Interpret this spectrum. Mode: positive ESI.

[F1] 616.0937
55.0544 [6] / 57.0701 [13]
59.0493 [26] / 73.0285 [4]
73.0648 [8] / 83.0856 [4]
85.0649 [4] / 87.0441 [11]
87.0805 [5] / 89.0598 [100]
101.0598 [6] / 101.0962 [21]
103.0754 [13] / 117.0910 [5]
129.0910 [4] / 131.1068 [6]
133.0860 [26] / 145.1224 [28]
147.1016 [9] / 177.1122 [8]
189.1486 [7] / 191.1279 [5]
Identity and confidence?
Ranked ion formulas (unconfirmed): C27H22NO16+ (100% of fragment height). If right, neutral C27H18O16, [M+NH4]+. If C27H22NO16+: fragments: 103.0754 C5H11O2+, 101.0598 C5H9O2+, 89.0598 C4H9O2+, 87.0805 C5H11O+, 87.0441 C4H7O2+, 83.0856 C6H11+, 73.0648 C4H9O+, 73.0285 C3H5O2+, 59.0493 C3H7O+, 57.0701 C4H9+, 55.0544 C4H7+. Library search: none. Eluted at 1176 s.

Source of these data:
Instrument: Q Exactive HF
Extract: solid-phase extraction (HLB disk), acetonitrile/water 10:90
Setting: river, Luxembourg monitoring
Material: river surface water
Method: LC-HRMS Q Exactive HF, positive mode
Data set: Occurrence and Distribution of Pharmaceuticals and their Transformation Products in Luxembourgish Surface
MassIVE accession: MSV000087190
